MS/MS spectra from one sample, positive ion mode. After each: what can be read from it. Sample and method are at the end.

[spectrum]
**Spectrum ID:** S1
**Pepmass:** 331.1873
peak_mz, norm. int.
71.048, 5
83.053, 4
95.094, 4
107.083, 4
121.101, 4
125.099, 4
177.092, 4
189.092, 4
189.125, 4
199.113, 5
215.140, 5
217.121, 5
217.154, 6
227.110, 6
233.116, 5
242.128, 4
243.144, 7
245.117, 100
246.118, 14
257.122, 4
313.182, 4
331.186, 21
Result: Tentative composition C20H27O4+. Confidence 0.55. Elutes at 837 s.
Assigned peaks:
  245.117 = C15H17O3+ (loss of C5H10O)
  233.116 = C14H17O3+ (loss of C6H10O)
  217.121 = C14H17O2+
  199.113 = C14H15O+
  189.092 = C12H13O2+
  177.092 = C11H13O2+
  71.048 = C4H7O+

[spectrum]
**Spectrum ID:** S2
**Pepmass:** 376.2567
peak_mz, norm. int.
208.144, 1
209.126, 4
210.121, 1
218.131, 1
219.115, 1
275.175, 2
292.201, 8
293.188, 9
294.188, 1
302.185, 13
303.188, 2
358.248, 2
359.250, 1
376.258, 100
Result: Tentative composition C21H34N3O3+. Confidence 0.63. Elutes at 772 s.
Structure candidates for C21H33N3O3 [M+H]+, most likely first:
  CC(C)(C)C(=O)Nc1cc(NC(=O)C(C)(C)C)cc(NC(=O)C(C)(C)C)c1, p=43%
  CC(C)CC(=O)Nc1cc(NC(=O)C(C)(C)C)cc(NC(=O)C(C)(C)C)c1, p=4%
  none of these, p=53%
Assigned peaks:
  376.258 = C21H34N3O3+ precursor
  358.248 = C21H32N3O2+ (loss of H2O)
  302.185 = C17H24N3O2+ (loss of C4H10O)
  294.188 = C20H24NO+ (loss of CH10N2O2)
  292.201 = C16H26N3O2+ (loss of C5H8O)
  275.175 = C16H23N2O2+
  209.126 = C11H17N2O2+
  208.144 = C11H18N3O+

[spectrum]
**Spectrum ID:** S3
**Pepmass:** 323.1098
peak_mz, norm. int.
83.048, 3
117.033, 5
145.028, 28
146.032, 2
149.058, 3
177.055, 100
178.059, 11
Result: Tentatively COc1cc(C=CC(=O)OC2C(C)OC(O)C(O)C2O)ccc1O or a related isomer (C16H20O8, [M+H-H2O]+). Class: Cinnamic acids and derivatives. Confidence 0.52. Elutes at 515 s.
Structure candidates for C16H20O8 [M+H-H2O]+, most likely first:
  COc1cc(C=CC(=O)OC2C(C)OC(O)C(O)C2O)ccc1O, p=40%
  COc1cc(C=CC(=O)OC2C(O)C(C)OC(O)C2O)ccc1O, p=6%
  COc1cc(C=CC(=O)OC2C(O)OC(C)C(O)C2O)ccc1O, p=6%
  none of these, p=48%
Assigned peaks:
  177.055 = C10H9O3+
  145.028 = C9H5O2+
  117.033 = C8H5O+

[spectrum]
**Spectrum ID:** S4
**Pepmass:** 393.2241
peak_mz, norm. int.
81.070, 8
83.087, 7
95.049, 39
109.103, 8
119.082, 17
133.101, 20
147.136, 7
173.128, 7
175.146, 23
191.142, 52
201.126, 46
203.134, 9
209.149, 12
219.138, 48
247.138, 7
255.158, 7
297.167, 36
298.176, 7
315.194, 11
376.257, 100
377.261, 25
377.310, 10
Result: Tentative composition C22H33O6+. This ion alone may not settle the call. Confidence 0.70. Elutes at 794 s.
Assigned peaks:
  315.194 = C20H27O3+ (loss of C2H6O3)
  297.167 = C16H25O5+ (loss of C6H8O)
  255.158 = C14H23O4+
  219.138 = C14H19O2+
  201.126 = C14H17O+
  191.142 = C13H19O+
  133.101 = C10H13+
  109.103 = C8H13+
  95.049 = C6H7O+
  83.087 = C6H11+
  81.070 = C6H9+

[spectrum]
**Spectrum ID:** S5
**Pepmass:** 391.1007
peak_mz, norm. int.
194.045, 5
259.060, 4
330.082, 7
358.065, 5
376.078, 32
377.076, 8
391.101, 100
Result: Tentative composition C19H19O9+. Class: Flavonoids. This scan alone may not settle the call. Confidence 0.70. Elutes at 549 s.
Structure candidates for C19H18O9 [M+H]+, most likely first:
  5,3',4'-Trihydroxy-3,6,7,8-tetramethoxyflavone, COc1c(OC)c(O)c2c(=O)c(OC)c(-c3ccc(O)c(O)c3)oc2c1OC, p=7%
  COc1cc(-c2oc3c(OC)c(OC)c(O)c(OC)c3c(=O)c2O)ccc1O, p=6%
  COc1cc(-c2oc3c(OC)c(O)c(OC)c(O)c3c(=O)c2OC)ccc1O, p=5%
  none of these, p=82%
Assigned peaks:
  391.101 = C19H19O9+ precursor
  259.060 = C14H11O5+

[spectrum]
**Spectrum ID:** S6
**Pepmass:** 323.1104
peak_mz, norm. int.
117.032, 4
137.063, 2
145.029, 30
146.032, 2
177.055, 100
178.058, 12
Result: Tentatively COc1cc(C=CC(=O)OC2C(C)OC(O)C(O)C2O)ccc1O or a related isomer (C16H20O8, [M+H-H2O]+). Class: Cinnamic acids and derivatives. This scan alone may not settle the call. Confidence 0.51. Elutes at 516 s.
Structure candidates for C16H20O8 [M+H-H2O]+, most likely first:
  COc1cc(C=CC(=O)OC2C(C)OC(O)C(O)C2O)ccc1O, p=36%
  COc1cc(C=CC(=O)OC2C(O)C(C)OC(O)C2O)ccc1O, p=6%
  COc1cc(C=CC(=O)OC2C(O)OC(C)C(O)C2O)ccc1O, p=5%
  none of these, p=53%
Assigned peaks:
  177.055 = C10H9O3+
  145.029 = C9H5O2+
  117.032 = C8H5O+

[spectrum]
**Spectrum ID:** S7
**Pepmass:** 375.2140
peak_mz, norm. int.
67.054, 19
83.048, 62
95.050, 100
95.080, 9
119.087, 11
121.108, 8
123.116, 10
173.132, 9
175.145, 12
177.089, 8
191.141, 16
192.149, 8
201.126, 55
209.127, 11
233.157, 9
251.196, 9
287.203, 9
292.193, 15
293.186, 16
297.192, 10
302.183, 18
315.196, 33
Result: Likely Forskolin, C=CC1(C)CC(=O)C2(O)C(C)(O1)C(OC(C)=O)C(O)C1C(C)(C)CCC(O)C12C or a close isomer (C22H34O7, [M+H-2H2O]+). Class: Prenol lipids. Confidence 0.89. Elutes at 794 s.
Structure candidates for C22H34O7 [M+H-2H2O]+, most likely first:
  Forskolin, C=CC1(C)CC(=O)C2(O)C(C)(O1)C(OC(C)=O)C(O)C1C(C)(C)CCC(O)C12C, p=28%
  Isoforskolin, C=CC1(C)CC(=O)C2(O)C(C)(O1)C(O)C(OC(C)=O)C1C(C)(C)CCC(O)C12C, p=6%
  C=CC1(C)CC(=O)C2(O)C3(C)CCC(O)C(C)(C)C3C(O)C(OC(C)=O)C2(C)O1 (in silico), p=4%
  none of these, p=62%
Assigned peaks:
  315.196 = C20H27O3+ (loss of C2H4O2)
  287.203 = C19H27O2+ (loss of C3H4O3)
  201.126 = C14H17O+
  191.141 = C13H19O+
  177.089 = C11H13O2+
  173.132 = C13H17+
  123.116 = C9H15+
  119.087 = C9H11+
  95.050 = C6H7O+
  83.048 = C5H7O+
  67.054 = C5H7+

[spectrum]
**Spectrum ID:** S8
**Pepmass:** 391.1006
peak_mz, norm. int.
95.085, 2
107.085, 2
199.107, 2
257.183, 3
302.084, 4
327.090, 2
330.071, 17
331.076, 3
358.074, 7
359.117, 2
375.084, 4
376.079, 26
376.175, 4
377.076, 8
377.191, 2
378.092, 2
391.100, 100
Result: Tentative composition C19H19O9+. Class: Flavonoids. This scan alone may not settle the call. Confidence 0.70. Elutes at 551 s.
Structure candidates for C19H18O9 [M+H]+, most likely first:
  5,3',4'-Trihydroxy-3,6,7,8-tetramethoxyflavone, COc1c(OC)c(O)c2c(=O)c(OC)c(-c3ccc(O)c(O)c3)oc2c1OC, p=7%
  COc1cc(-c2oc3c(OC)c(OC)c(O)c(OC)c3c(=O)c2O)ccc1O, p=6%
  COc1cc(-c2oc3c(OC)c(O)c(OC)c(O)c3c(=O)c2OC)ccc1O, p=5%
  none of these, p=82%
Assigned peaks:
  391.100 = C19H19O9+ precursor
  327.090 = C18H15O6+ (loss of CH2O2 + H2O)
  107.085 = C8H11+
  95.085 = C7H11+

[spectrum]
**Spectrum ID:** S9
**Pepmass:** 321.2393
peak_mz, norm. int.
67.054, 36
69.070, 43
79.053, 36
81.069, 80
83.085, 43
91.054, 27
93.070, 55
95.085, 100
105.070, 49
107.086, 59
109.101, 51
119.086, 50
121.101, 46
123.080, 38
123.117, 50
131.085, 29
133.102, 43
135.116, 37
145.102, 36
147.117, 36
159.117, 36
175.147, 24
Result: Tentative composition C20H33O3+. This scan alone may not settle the call. Confidence 0.83. Elutes at 793 s.
Assigned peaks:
  175.147 = C13H19+
  159.117 = C12H15+
  147.117 = C11H15+
  145.102 = C11H13+
  135.116 = C10H15+
  133.102 = C10H13+
  131.085 = C10H11+
  123.117 = C9H15+
  123.080 = C8H11O+
  121.101 = C9H13+
  119.086 = C9H11+
  109.101 = C8H13+
  107.086 = C8H11+
  105.070 = C8H9+
  95.085 = C7H11+
  93.070 = C7H9+
  91.054 = C7H7+
  83.085 = C6H11+
  81.069 = C6H9+
  79.053 = C6H7+
  69.070 = C5H9+
  67.054 = C5H7+

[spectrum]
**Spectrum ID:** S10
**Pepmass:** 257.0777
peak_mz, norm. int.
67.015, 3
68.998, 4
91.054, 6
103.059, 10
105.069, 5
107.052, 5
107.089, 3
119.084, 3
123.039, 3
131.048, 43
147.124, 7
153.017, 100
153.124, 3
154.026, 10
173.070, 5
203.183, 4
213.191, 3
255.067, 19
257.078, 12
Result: [M+H]+ of C15H12O4; best candidate, uncertain: Pinocembrin, O=C1CC(c2ccccc2)Oc2cc(O)cc(O)c21. Confidence 0.55. Elutes at 705 s.
Structure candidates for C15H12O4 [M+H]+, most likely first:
  Pinocembrin, O=C1CC(c2ccccc2)Oc2cc(O)cc(O)c21, p=55%
  Pinocembrin chalcone, O=C(C=Cc1ccccc1)c1c(O)cc(O)cc1O, p=14%
  none of these, p=31%
Assigned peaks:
  257.078 = C15H13O4+ precursor
  153.017 = C7H5O4+
  131.048 = C9H7O+
  105.069 = C8H9+
  91.054 = C7H7+
  68.998 = C3HO2+

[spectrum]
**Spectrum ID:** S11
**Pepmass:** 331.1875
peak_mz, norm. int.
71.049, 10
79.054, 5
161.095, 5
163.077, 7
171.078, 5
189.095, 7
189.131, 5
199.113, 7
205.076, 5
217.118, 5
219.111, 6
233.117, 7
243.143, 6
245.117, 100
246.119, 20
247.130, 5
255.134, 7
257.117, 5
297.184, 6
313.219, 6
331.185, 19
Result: Tentative composition C20H27O4+. Confidence 0.56. Elutes at 836 s.
Assigned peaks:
  257.117 = C16H17O3+ (loss of C4H10O)
  247.130 = C15H19O3+ (loss of C5H8O)
  245.117 = C15H17O3+ (loss of C5H10O)
  233.117 = C14H17O3+ (loss of C6H10O)
  199.113 = C14H15O+
  163.077 = C10H11O2+
  161.095 = C11H13O+
  79.054 = C6H7+
  71.049 = C4H7O+

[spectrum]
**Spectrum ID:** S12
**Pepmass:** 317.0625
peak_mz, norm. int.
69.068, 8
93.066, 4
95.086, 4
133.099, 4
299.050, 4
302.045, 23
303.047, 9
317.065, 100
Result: Tentative composition C16H13O7+. Confidence 0.53. Elutes at 516 s.

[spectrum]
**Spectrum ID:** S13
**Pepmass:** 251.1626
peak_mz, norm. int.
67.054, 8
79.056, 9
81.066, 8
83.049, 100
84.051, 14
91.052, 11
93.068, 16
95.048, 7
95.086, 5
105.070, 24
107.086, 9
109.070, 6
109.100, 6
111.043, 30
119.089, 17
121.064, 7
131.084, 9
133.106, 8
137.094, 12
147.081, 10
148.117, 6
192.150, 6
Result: Tentative composition C15H23O3+. Confidence 0.80. Elutes at 718 s.
Assigned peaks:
  147.081 = C10H11O+
  137.094 = C9H13O+
  131.084 = C10H11+
  121.064 = C8H9O+
  111.043 = C6H7O2+
  109.100 = C8H13+
  107.086 = C8H11+
  105.070 = C8H9+
  95.086 = C7H11+
  95.048 = C6H7O+
  83.049 = C5H7O+
  79.056 = C6H7+
  67.054 = C5H7+

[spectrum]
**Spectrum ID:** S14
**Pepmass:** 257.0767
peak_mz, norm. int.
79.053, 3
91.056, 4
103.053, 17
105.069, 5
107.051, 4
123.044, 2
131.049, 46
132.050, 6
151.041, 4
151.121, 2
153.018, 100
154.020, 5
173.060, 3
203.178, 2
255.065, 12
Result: Ion C15H13O4+, likely [M+H]+ of C15H12O4; structure open. Confidence 0.97. Elutes at 706 s.
Structure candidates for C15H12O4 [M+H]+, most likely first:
  O=C1CC(=C2C=CCC=C2)Oc2cc(O)cc(O)c21 (in silico), p=12%
  O=C1C=C(O)CC(=O)C1=C(O)C=Cc1ccccc1 (in silico), p=8%
  none of these, p=80%
Assigned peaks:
  153.018 = C7H5O4+
  131.049 = C9H7O+
  105.069 = C8H9+
  103.053 = C8H7+
  91.056 = C7H7+

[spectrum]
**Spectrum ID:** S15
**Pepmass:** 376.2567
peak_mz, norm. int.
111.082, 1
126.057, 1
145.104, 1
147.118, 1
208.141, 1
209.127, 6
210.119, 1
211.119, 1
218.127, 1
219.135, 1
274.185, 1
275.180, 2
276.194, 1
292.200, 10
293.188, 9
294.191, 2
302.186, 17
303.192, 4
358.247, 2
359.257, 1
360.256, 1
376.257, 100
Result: [M+H]+ of C21H33N3O3, probably CC(C)(C)C(=O)Nc1cc(NC(=O)C(C)(C)C)cc(NC(=O)C(C)(C)C)c1. Confidence 0.74. Elutes at 769 s.
Structure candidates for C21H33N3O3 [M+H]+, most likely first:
  CC(C)(C)C(=O)Nc1cc(NC(=O)C(C)(C)C)cc(NC(=O)C(C)(C)C)c1, p=74%
  none of these, p=26%
Assigned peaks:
  376.257 = C21H34N3O3+ precursor
  358.247 = C21H32N3O2+ (loss of H2O)
  302.186 = C17H24N3O2+ (loss of C4H10O)
  292.200 = C16H26N3O2+ from *Nc1cc(NC(=O)C(C)(C)C)cc(NC(=O)C(C)(C)C)c1
  276.194 = C17H26NO2+
  218.127 = C12H16N3O+
  209.127 = C11H17N2O2+
  126.057 = C6H8NO2+

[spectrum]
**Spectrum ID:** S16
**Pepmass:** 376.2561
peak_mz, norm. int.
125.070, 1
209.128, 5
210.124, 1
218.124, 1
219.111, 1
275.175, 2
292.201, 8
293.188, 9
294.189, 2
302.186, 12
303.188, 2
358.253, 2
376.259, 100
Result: [M+H]+ of C21H33N3O3, probably CC(C)(C)C(=O)Nc1cc(NC(=O)C(C)(C)C)cc(NC(=O)C(C)(C)C)c1. Class: Benzene and substituted derivatives. Confidence 0.76. Elutes at 771 s.
Structure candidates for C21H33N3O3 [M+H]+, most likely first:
  CC(C)(C)C(=O)Nc1cc(NC(=O)C(C)(C)C)cc(NC(=O)C(C)(C)C)c1, p=76%
  none of these, p=24%
Assigned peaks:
  376.259 = C21H34N3O3+ precursor
  302.186 = C17H24N3O2+ (loss of C4H10O)
  292.201 = C16H26N3O2+ from *Nc1cc(NC(=O)C(C)(C)C)cc(NC(=O)C(C)(C)C)c1
  275.175 = C16H23N2O2+ from *c1cc(NC(=O)C(C)(C)C)cc(NC(=O)C(C)(C)C)c1
  219.111 = C12H15N2O2+
  210.124 = C10H16N3O2+
  209.128 = C11H17N2O2+
  125.070 = C6H9N2O+

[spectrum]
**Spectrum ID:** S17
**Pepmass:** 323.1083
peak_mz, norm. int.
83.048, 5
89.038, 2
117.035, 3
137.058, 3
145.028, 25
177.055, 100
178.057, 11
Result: Tentatively COc1cc(C=CC(=O)OC2C(C)OC(O)C(O)C2O)ccc1O or a related isomer (C16H20O8, [M+H-H2O]+). Class: Cinnamic acids and derivatives. Confidence 0.52. Elutes at 517 s.
Structure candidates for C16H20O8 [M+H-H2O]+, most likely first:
  COc1cc(C=CC(=O)OC2C(C)OC(O)C(O)C2O)ccc1O, p=40%
  COc1cc(C=CC(=O)OC2C(O)C(C)OC(O)C2O)ccc1O, p=6%
  COc1cc(C=CC(=O)OC2C(O)OC(C)C(O)C2O)ccc1O, p=6%
  none of these, p=48%
Assigned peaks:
  177.055 = C10H9O3+
  145.028 = C9H5O2+
  83.048 = C5H7O+

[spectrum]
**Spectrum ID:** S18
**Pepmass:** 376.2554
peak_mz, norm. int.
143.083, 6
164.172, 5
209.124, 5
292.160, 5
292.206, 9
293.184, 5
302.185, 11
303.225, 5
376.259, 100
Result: Composition C21H34N3O3+; not identified further. This scan alone may not settle the call. Elutes at 768 s.

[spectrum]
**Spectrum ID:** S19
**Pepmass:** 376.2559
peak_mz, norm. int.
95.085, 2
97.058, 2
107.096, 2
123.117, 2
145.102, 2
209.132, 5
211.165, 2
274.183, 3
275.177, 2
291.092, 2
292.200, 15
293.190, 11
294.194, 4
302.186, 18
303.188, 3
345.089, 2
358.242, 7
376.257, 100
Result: [M+H]+ of C21H33N3O3, probably CC(C)(C)C(=O)Nc1cc(NC(=O)C(C)(C)C)cc(NC(=O)C(C)(C)C)c1. Confidence 0.74. Elutes at 769 s.
Structure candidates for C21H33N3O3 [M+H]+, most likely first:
  CC(C)(C)C(=O)Nc1cc(NC(=O)C(C)(C)C)cc(NC(=O)C(C)(C)C)c1, p=74%
  none of these, p=26%
Assigned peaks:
  376.257 = C21H34N3O3+ precursor
  302.186 = C17H24N3O2+ (loss of C4H10O)
  292.200 = C16H26N3O2+ from *Nc1cc(NC(=O)C(C)(C)C)cc(NC(=O)C(C)(C)C)c1
  275.177 = C16H23N2O2+ from *c1cc(NC(=O)C(C)(C)C)cc(NC(=O)C(C)(C)C)c1
  274.183 = C17H24NO2+
  145.102 = C11H13+
  123.117 = C9H15+
  95.085 = C7H11+

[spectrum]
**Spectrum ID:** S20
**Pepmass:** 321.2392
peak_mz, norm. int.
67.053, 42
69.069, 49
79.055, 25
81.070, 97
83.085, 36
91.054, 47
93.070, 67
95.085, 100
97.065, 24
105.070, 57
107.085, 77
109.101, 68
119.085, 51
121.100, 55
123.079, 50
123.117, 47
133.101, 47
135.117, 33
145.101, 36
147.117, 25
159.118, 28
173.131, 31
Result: Tentative composition C20H33O3+. Confidence 0.84. Elutes at 793 s.
Assigned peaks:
  173.131 = C13H17+
  159.118 = C12H15+
  147.117 = C11H15+
  145.101 = C11H13+
  135.117 = C10H15+
  133.101 = C10H13+
  123.117 = C9H15+
  123.079 = C8H11O+
  121.100 = C9H13+
  119.085 = C9H11+
  109.101 = C8H13+
  107.085 = C8H11+
  105.070 = C8H9+
  97.065 = C6H9O+
  95.085 = C7H11+
  93.070 = C7H9+
  91.054 = C7H7+
  83.085 = C6H11+
  81.070 = C6H9+
  79.055 = C6H7+
  69.069 = C5H9+
  67.053 = C5H7+

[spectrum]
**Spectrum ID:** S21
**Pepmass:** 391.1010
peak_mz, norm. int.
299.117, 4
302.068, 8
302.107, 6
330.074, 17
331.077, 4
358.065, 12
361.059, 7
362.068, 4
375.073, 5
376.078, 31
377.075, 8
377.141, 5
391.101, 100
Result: Ion C19H19O9+, likely [M+H]+ of C19H18O9; structure open. Class: Flavonoids. Confidence 0.72. Elutes at 550 s.
Structure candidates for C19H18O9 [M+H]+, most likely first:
  5,3',4'-Trihydroxy-3,6,7,8-tetramethoxyflavone, COc1c(OC)c(O)c2c(=O)c(OC)c(-c3ccc(O)c(O)c3)oc2c1OC, p=10%
  COc1cc(-c2oc3c(OC)c(OC)c(O)c(OC)c3c(=O)c2O)ccc1O, p=9%
  COc1cc(-c2oc3c(OC)c(O)c(OC)c(O)c3c(=O)c2OC)ccc1O, p=8%
  none of these, p=73%
Assigned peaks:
  391.101 = C19H19O9+ precursor
  375.073 = C18H15O9+ (loss of CH4)
  361.059 = C17H13O9+ (loss of C2H6)

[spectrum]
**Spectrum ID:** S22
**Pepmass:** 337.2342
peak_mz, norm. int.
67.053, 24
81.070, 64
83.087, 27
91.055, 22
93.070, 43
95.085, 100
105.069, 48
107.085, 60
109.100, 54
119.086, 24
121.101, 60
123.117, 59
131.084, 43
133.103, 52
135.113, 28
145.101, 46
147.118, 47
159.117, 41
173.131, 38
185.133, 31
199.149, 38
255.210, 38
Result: Ion C20H33O4+, likely [M+H]+ of C20H32O4; structure open. Class: Prenol lipids. Confidence 0.76. Elutes at 703 s.
Assigned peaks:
  255.210 = C19H27+ (loss of CH6O4)
  185.133 = C14H17+
  173.131 = C13H17+
  159.117 = C12H15+
  147.118 = C11H15+
  145.101 = C11H13+
  131.084 = C10H11+
  123.117 = C9H15+
  121.101 = C9H13+
  119.086 = C9H11+
  109.100 = C8H13+
  107.085 = C8H11+
  105.069 = C8H9+
  95.085 = C7H11+
  93.070 = C7H9+
  91.055 = C7H7+
  83.087 = C6H11+
  81.070 = C6H9+
  67.053 = C5H7+

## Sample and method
Species: Eremophila platycalyx
MS platform: micrOTOF-Q II
Sample: setting: eremean; phylogenetic clade: h11; material: leaf extract
Dataset: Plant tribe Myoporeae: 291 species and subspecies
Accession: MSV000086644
